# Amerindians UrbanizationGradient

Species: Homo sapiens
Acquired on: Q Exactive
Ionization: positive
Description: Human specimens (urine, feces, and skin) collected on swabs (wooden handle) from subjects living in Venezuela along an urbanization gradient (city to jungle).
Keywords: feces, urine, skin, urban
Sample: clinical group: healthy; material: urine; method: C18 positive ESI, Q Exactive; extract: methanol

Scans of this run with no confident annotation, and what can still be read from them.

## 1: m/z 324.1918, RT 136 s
73.0288 = 22
83.0606 = 25
84.0446 = 114 [C4H6NO+]
85.0287 = 91 [C4H5O2+]
91.0544 = 52 [C7H7+]
113.0234 = 21
116.0707 = 25
121.0649 = 39
130.0653 = 31
131.0339 = 19
136.0759 = 118 [C8H10NO+]
141.0184 = 78 [C6H5O4+]
143.0817 = 128 [C6H11N2O2+]
144.0658 = 999 [C6H10NO3+]
145.0692 = 27
149.0964 = 248 [C10H13O+]
161.0924 = 30
163.0756 = 23
173.0963 = 17
247.1079 = 54 [C13H15N2O3+]
262.1073 = 69
279.1340 = 114 [C14H19N2O4+]
Assignment: Tentative composition C16H26N3O4+. A better scan would help confirm this. (p = 0.82)

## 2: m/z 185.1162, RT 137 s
55.0548 = 118 [C4H7+]
57.0341 = 110 [C3H5O+]
67.0547 = 115 [C5H7+]
69.0703 = 141 [C5H9+]
71.0496 = 322 [C4H7O+]
79.0545 = 299 [C6H7+]
81.0702 = 202 [C6H9+]
83.0857 = 106 [C6H11+]
84.9599 = 130
93.0700 = 216 [C7H9+]
97.1013 = 215 [C7H13+]
107.0857 = 609 [C8H11+]
121.1013 = 359 [C9H13+]
125.0963 = 346 [C8H13O+]
125.1074 = 200
126.0915 = 999
139.0027 = 132
139.1119 = 216 [C9H15O+]
143.1179 = 111
149.0964 = 207 [C10H13O+]
157.1226 = 89 [C9H17O2+]
167.1069 = 188 [C10H15O2+]
Assignment: Likely formula C10H16O3 ([M+H]+, ion C10H17O3+). (p = 0.76)

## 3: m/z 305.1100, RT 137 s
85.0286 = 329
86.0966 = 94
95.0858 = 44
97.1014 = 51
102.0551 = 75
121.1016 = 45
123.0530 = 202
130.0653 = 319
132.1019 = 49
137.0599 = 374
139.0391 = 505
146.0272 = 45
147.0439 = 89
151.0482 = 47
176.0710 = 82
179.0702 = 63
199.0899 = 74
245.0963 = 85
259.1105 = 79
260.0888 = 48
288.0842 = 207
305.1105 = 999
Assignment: Losses from the precursor: NH3 to 288.0842. Small ions: 130.0653 C9H8N+, 121.1016 C9H13+, 102.0551 C4H8NO2+, 97.1014 C7H13+, 95.0858 C7H11+, 86.0966 C5H12N+, 85.0286 C4H5O2+.

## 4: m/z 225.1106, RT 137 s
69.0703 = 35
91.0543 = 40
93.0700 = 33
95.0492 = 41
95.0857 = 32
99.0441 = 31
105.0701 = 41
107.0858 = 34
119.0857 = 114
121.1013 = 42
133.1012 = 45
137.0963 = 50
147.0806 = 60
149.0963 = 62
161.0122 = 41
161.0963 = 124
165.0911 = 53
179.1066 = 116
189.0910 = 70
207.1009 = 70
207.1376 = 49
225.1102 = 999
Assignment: Losses from the precursor: H2O to 207.1009. Small ions: 133.1012 C10H13+, 121.1013 C9H13+, 119.0857 C9H11+, 107.0858 C8H11+, 105.0701 C8H9+, 95.0857 C7H11+, 93.0700 C7H9+, 91.0543 C7H7+, 69.0703 C5H9+.

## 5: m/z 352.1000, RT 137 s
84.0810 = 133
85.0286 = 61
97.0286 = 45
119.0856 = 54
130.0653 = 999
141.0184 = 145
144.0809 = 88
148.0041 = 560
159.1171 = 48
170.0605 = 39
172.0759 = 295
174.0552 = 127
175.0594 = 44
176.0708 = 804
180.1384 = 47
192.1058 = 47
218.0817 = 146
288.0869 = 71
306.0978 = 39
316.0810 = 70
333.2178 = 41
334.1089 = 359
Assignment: Small ions: 144.0809 C10H10N+, 130.0653 C9H8N+, 119.0856 C9H11+, 85.0286 C4H5O2+, 84.0810 C5H10N+. Tentative formulas, best first: C20H18NO3S+ (79% of fragment height); C14H19NNaO8+ (84% of fragment height).

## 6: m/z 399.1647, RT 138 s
85.0286 = 302 [C4H5O2+]
113.0235 = 153 [C5H5O3+]
119.0857 = 117 [C9H11+]
121.1013 = 120 [C9H13+]
131.0341 = 149 [C5H7O4+]
135.0806 = 288 [C9H11O+]
139.0577 = 130
141.0183 = 211 [C6H5O4+]
145.1014 = 250 [C11H13+]
147.0808 = 145 [C10H11O+]
159.0291 = 106 [C6H7O5+]
159.1171 = 289 [C12H15+]
161.0966 = 93 [C11H13O+]
163.1120 = 350 [C11H15O+]
165.0913 = 785 [C10H13O2+]
175.1120 = 999 [C12H15O+]
176.1156 = 75
177.1277 = 562 [C12H17O+]
187.0614 = 85 [C8H11O5+]
187.1120 = 390 [C13H15O+]
205.1226 = 913 [C13H17O2+]
223.1330 = 446 [C13H19O3+]
Assignment: Tentative composition C19H27O9+. (p = 0.52)

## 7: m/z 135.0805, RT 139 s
55.0185 = 201 [C3H3O+]
55.0549 = 15
56.9654 = 13
67.0547 = 30 [C5H7+]
79.0545 = 334 [C6H7+]
80.0577 = 17
81.0702 = 15
91.0544 = 421 [C7H7+]
93.0700 = 281 [C7H9+]
95.0493 = 75 [C6H7O+]
105.0336 = 106 [C7H5O+]
105.0700 = 38 [C8H9+]
106.0370 = 18
106.0653 = 468
107.0493 = 57 [C7H7O+]
107.0687 = 75
107.0857 = 329 [C8H11+]
109.0649 = 20 [C7H9O+]
117.0700 = 72 [C9H9+]
118.0651 = 14
125.0598 = 23
135.0805 = 999 [C9H11O+ (precursor)]
Assignment: The ion is C9H11O+. (p = 1.00)

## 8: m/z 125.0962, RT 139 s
55.0184 = 61 [C3H3O+]
55.0548 = 370 [C4H7+]
56.9654 = 52
60.9582 = 46
67.0547 = 91 [C5H7+]
69.0339 = 35 [C4H5O+]
69.0703 = 108 [C5H9+]
79.0182 = 53
79.0546 = 285 [C6H7+]
81.0146 = 117
81.0702 = 341 [C6H9+]
83.0494 = 122 [C5H7O+]
83.0858 = 32 [C6H11+]
84.9599 = 566
90.0198 = 82
97.0285 = 41
97.0650 = 50 [C6H9O+]
97.1013 = 188 [C7H13+]
102.9704 = 143
107.0857 = 126 [C8H11+]
120.9810 = 69
125.0963 = 999 [C8H13O+ (precursor)]
Assignment: The ion is C8H13O+. (p = 1.00)

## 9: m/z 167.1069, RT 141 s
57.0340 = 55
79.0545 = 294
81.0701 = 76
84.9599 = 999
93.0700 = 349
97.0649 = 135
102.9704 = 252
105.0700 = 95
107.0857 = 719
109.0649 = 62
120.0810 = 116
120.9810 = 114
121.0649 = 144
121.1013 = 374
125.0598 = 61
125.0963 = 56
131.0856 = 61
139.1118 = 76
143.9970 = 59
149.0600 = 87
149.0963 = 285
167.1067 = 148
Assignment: Losses from the precursor: H2O to 149.0963, CH2O2 to 121.1013, C2H6O to 121.0649, C2H4O2 to 107.0857. Small ions: 121.1013 C9H13+, 120.0810 C8H10N+, 107.0857 C8H11+, 105.0700 C8H9+, 93.0700 C7H9+, 81.0701 C6H9+, 79.0545 C6H7+, 57.0340 C3H5O+.

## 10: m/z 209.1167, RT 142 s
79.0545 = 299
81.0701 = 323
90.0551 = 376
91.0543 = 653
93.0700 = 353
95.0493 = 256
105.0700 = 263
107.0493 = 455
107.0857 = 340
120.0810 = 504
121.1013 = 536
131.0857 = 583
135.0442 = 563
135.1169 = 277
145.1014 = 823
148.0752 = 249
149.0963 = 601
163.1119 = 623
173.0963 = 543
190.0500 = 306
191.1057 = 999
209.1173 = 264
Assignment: Losses from the precursor: H2O to 191.1057, CH2O2 to 163.1119, C2H4O2 to 149.0963, CH2O2 + H2O to 145.1014. Small ions: 145.1014 C11H13+, 135.1169 C10H15+, 131.0857 C10H11+, 121.1013 C9H13+, 107.0857 C8H11+, 105.0700 C8H9+, 93.0700 C7H9+, 91.0543 C7H7+, 81.0701 C6H9+, 79.0545 C6H7+.

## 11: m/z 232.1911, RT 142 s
69.0703 = 79 [C5H9+]
70.0655 = 65 [C4H8N+]
81.0701 = 158 [C6H9+]
85.0286 = 92 [C4H5O2+]
93.0700 = 89 [C7H9+]
95.0856 = 231 [C7H11+]
105.0701 = 61 [C8H9+]
107.0858 = 82 [C8H11+]
109.1013 = 75 [C8H13+]
119.0855 = 72 [C9H11+]
133.1013 = 107 [C10H13+]
135.1169 = 119 [C10H15+]
151.1120 = 57 [C10H15O+]
161.1328 = 121 [C12H17+]
175.9837 = 382
179.1433 = 59 [C12H19O+]
186.9996 = 183
187.1118 = 65
196.1698 = 961 [C12H22NO+]
197.1730 = 68
214.1804 = 999 [C12H24NO2+]
232.1911 = 432 [C12H26NO3+ (precursor)]
Assignment: Likely formula C12H25NO3 ([M+H]+, ion C12H26NO3+). (p = 0.80)

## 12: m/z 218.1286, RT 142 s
56.0500 = 999 [C3H6N+]
58.0657 = 47 [C3H8N+]
58.9955 = 54
70.0655 = 37
76.0219 = 135
81.0702 = 49 [C6H9+]
85.0286 = 179
86.9902 = 53
93.0700 = 82 [C7H9+]
97.0762 = 206 [C5H9N2+]
99.0918 = 57 [C5H11N2+]
120.0657 = 60
125.0711 = 61 [C6H9N2O+]
125.0962 = 88 [C8H13O+]
135.0806 = 70 [C9H11O+]
153.0912 = 57
159.0920 = 62 [C10H11N2+]
159.1170 = 35
162.1129 = 51
187.0869 = 52 [C11H11N2O+]
199.0967 = 49
218.1293 = 137 [C12H16N3O+ (precursor)]
Assignment: Likely Noramidopyrine, CNc1c(C)n(C)n(-c2ccccc2)c1=O (C12H15N3O, [M+H]+). Likely class: Azoles. (p = 0.73).
Ranked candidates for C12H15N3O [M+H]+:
  Noramidopyrine, CNc1c(C)n(C)n(-c2ccccc2)c1=O (0.73)
  something else (0.27)

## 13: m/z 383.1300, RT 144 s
85.0286 = 38
97.1014 = 110 [C7H13+]
114.0665 = 69
125.0962 = 99 [C8H13O+]
141.1275 = 25
142.1308 = 25
143.1069 = 183 [C8H15O2+]
159.1170 = 54 [C12H15+]
169.1226 = 38
170.1258 = 33
171.1018 = 117 [C9H15O3+]
181.9795 = 32
189.0917 = 36
189.1123 = 289 [C9H17O4+]
190.1152 = 55
197.0810 = 41 [C10H13O4+]
199.0211 = 41 [C6H8NaO6+]
199.9896 = 32
207.0995 = 999 [C10H16NaO3+]
208.1028 = 42
209.9747 = 37
383.1299 = 64 [C16H24NaO9+ (precursor)]
Assignment: Likely formula C16H24O9 ([M+Na]+, ion C16H24NaO9+). (p = 0.73)

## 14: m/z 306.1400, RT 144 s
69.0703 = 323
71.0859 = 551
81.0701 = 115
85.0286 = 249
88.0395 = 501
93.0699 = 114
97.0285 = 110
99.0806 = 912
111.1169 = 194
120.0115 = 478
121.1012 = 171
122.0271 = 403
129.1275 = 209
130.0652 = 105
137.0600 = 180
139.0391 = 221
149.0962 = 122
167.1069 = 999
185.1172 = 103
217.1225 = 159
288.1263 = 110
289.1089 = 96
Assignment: Small ions: 93.0699 C7H9+, 88.0395 C3H6NO2+, 85.0286 C4H5O2+, 81.0701 C6H9+, 71.0859 C5H11+, 69.0703 C5H9+.

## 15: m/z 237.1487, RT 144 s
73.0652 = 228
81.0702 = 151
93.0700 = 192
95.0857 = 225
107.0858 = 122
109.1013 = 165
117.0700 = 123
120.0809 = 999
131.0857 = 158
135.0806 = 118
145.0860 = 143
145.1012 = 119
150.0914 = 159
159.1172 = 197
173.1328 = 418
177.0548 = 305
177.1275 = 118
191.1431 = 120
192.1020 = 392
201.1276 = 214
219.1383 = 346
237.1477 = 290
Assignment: Losses from the precursor: H2O to 219.1383, 2 H2O to 201.1276, CH2O2 to 191.1431, CH2O2 + H2O to 173.1328. Small ions: 173.1328 C13H17+, 159.1172 C12H15+, 145.1012 C11H13+, 131.0857 C10H11+, 117.0700 C9H9+, 109.1013 C8H13+, 107.0858 C8H11+, 95.0857 C7H11+, 93.0700 C7H9+, 81.0702 C6H9+, 73.0652 C4H9O+.

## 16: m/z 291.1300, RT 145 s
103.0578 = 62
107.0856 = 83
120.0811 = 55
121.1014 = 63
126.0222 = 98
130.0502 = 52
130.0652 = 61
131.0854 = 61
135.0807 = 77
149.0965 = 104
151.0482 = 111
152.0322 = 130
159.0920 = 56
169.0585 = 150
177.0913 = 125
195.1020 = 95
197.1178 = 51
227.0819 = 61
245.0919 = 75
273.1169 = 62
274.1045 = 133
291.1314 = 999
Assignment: Losses from the precursor: NH3 to 274.1045. Small ions: 149.0965 C10H13O+, 135.0807 C9H11O+, 131.0854 C10H11+, 130.0502 C5H8NO3+, 121.1014 C9H13+, 120.0811 C8H10N+, 107.0856 C8H11+.

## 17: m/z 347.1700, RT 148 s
81.0701 = 193 [C6H9+]
85.0286 = 124 [C4H5O2+]
93.0700 = 261 [C7H9+]
95.0856 = 142 [C7H11+]
105.0701 = 198 [C8H9+]
107.0857 = 275 [C8H11+]
109.1013 = 199 [C8H13+]
119.0857 = 126 [C9H11+]
121.1014 = 139 [C9H13+]
133.1013 = 379 [C10H13+]
135.1170 = 327 [C10H15+]
141.0184 = 172 [C6H5O4+]
145.1014 = 184 [C11H13+]
147.1171 = 254 [C11H15+]
149.1327 = 123 [C11H17+]
153.1276 = 207 [C10H17O+]
159.1171 = 310 [C12H15+]
201.1276 = 123 [C14H17O+]
222.0553 = 390
251.0579 = 999
293.1383 = 201 [C16H21O5+]
311.1487 = 140 [C16H23O6+]
Assignment: The ion is C16H27O8+. (p = 0.93)

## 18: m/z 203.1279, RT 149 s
55.0548 = 57 [C4H7+]
67.0547 = 84 [C5H7+]
71.0495 = 60 [C4H7O+]
79.0545 = 255 [C6H7+]
81.0701 = 160 [C6H9+]
85.0650 = 49 [C5H9O+]
93.0700 = 107 [C7H9+]
97.0649 = 34
97.1013 = 212 [C7H13+]
107.0857 = 928 [C8H11+]
121.1013 = 380 [C9H13+]
125.0599 = 146 [C7H9O2+]
125.0963 = 798 [C8H13O+]
129.0700 = 74
139.1119 = 48 [C9H15O+]
142.0780 = 50
143.0706 = 65 [C7H11O3+]
149.0963 = 118 [C10H13O+]
157.1015 = 999
158.1048 = 44
167.1069 = 268 [C10H15O2+]
185.1175 = 130 [C10H17O3+]
Assignment: Likely formula C10H18O4 ([M+H]+, ion C10H19O4+). (p = 0.93)

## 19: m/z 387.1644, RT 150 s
57.0341 = 66 [C3H5O+]
59.0497 = 127 [C3H7O+]
71.0496 = 55 [C4H7O+]
85.0286 = 80 [C4H5O2+]
89.0598 = 64 [C4H9O2+]
91.0544 = 55 [C7H7+]
93.0701 = 74 [C7H9+]
95.0858 = 67 [C7H11+]
97.0649 = 112 [C6H9O+]
105.0700 = 63 [C8H9+]
119.0856 = 95 [C9H11+]
123.0806 = 95 [C8H11O+]
133.1013 = 197 [C10H13+]
147.1170 = 95 [C11H15+]
149.0236 = 999 [C8H5O3+]
175.1120 = 102 [C12H15O+]
175.1481 = 88 [C13H19+]
177.0548 = 227 [C10H9O3+]
193.1222 = 164 [C12H17O2+]
195.0653 = 251 [C10H11O4+]
211.1308 = 720 [C10H20NaO3+]
387.1630 = 335 [C16H28NaO9+ (precursor)]
Assignment: Tentative composition C16H28NaO9+. This ion alone may not settle the call. (p = 0.61)

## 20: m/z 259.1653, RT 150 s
83.0606 = 137 [C4H7N2+]
84.0446 = 210 [C4H6NO+]
85.1013 = 18
86.0966 = 10
95.0856 = 254 [C7H11+]
101.0711 = 83 [C4H9N2O+]
102.0551 = 17
113.0962 = 39
129.0660 = 379 [C5H9N2O2+]
130.0500 = 999 [C5H8NO3+]
130.1227 = 125 [C7H16NO+]
131.0536 = 23
147.0765 = 385 [C5H11N2O3+]
196.1329 = 12
241.1556 = 16
242.1389 = 29
259.1654 = 32 [C12H23N2O4+ (precursor)]
Assignment: [M+H]+ of C12H22N2O4; a weak lead is 4-methylhexanoylglutamine, CCC(C)CCC(=O)NC(CCC(N)=O)C(=O)O or something close to it. Likely class: Carboxylic acids and derivatives. (p = 0.53).
Ranked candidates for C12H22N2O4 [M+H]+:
  Gln-C7:0, CCCCCCC(=O)NC(CCC(N)=O)C(=O)O (0.30)
  4-methylhexanoylglutamine, CCC(C)CCC(=O)NC(CCC(N)=O)C(=O)O (0.14)
  CC(C)CCCC(=O)NC(CCC(N)=O)C(=O)O (in silico) (0.04)
  something else (0.52)

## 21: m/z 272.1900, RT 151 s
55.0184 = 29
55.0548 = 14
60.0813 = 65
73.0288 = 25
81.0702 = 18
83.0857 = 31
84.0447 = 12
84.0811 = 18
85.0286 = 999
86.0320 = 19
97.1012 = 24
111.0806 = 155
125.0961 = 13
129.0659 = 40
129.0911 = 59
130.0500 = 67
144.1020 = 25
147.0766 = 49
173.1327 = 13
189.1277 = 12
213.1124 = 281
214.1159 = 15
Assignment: Small ions: 60.0813 C3H10N+.

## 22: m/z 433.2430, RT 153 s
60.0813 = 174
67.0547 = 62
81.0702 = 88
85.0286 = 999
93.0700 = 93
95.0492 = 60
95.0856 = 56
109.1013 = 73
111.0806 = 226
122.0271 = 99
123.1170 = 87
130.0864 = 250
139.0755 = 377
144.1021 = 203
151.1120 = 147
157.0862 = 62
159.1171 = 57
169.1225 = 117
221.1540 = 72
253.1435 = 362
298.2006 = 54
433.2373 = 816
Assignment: Small ions: 159.1171 C12H15+, 157.0862 C8H13O3+, 123.1170 C9H15+, 109.1013 C8H13+, 95.0856 C7H11+, 93.0700 C7H9+, 85.0286 C4H5O2+, 81.0702 C6H9+, 67.0547 C5H7+, 60.0813 C3H10N+.
